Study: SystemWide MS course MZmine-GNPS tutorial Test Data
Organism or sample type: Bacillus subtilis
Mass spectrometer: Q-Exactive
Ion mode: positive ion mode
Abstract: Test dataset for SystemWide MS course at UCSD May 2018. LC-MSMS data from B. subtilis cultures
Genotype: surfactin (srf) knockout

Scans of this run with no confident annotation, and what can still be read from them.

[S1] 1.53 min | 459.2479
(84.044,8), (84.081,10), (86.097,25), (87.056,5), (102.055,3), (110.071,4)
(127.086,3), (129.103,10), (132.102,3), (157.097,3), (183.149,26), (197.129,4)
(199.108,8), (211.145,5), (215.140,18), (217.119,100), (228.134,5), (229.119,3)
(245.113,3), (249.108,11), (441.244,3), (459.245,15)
Low-mass fragments fit 129.103 C6H13N2O+, 86.097 C5H12N+, 84.081 C5H10N+, 84.044 C4H6NO+. Tentative formulas, best first: C25H35N2O6+ (score 0.14, explains 90%). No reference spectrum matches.

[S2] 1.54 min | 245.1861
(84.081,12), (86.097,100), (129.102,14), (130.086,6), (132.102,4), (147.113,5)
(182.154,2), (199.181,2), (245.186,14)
[M+H]+ of C12H24N2O3; a weak lead is Leucylleucine, CC(C)CC(N)C(=O)NC(CC(C)C)C(=O)O or something close to it. (p = 0.69).
Peaks: 245.186 = precursor; 147.113 = C6H15N2O2+ (loss of C6H10O); 132.102 = C6H14NO2+ (loss of C6H11NO); 130.086 = C6H12NO2+ (loss of C6H13NO); 129.102 = C6H13N2O+ (loss of C6H12O2); 86.097 = C5H12N+ (loss of C7H13NO3); 84.081 = C5H10N+ (loss of C7H15NO3)
Structure candidates for C12H24N2O3 [M+H]+, most likely first: Leucylleucine, CC(C)CC(N)C(=O)NC(CC(C)C)C(=O)O: 12%; Isoleucylisoleucine, CCC(C)C(N)C(=O)NC(C(=O)O)C(C)CC: 6%; H-Leu-Ile-OH, CCC(C)C(NC(=O)C(N)CC(C)C)C(=O)O: 6%; H-Ile-Leu-OH, CCC(C)C(N)C(=O)NC(CC(C)C)C(=O)O: 3%; other: 73%

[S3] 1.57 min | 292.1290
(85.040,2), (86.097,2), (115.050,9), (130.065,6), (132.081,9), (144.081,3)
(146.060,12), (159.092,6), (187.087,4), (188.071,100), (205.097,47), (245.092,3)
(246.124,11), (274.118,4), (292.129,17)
Likely NC(CO)C(=O)NC(Cc1c[nH]c2ccccc12)C(=O)O or a close isomer (C14H17N3O4, [M+H]+). Class: Carboxylic acids and derivatives. (p = 0.73).
Peaks: 292.129 = precursor; 246.124 = C13H16N3O2+ (loss of CH2O2); 205.097 = C11H13N2O2+ (loss of C3H5NO2); 188.071 = C11H10NO2+ (loss of C3H8N2O2); 159.092 = C10H11N2+ (loss of C4H7NO4); 146.060 = C9H8NO+ (loss of C5H10N2O3); 132.081 = C9H10N+ (loss of C5H8N2O4); 130.065 = C9H8N+ (loss of C5H10N2O4); 115.050 = C4H7N2O2+ (loss of C10H11NO2)
Structure candidates for C14H17N3O4 [M+H]+, most likely first: NC(CO)C(=O)NC(Cc1c[nH]c2ccccc12)C(=O)O: 73%; other: 27%
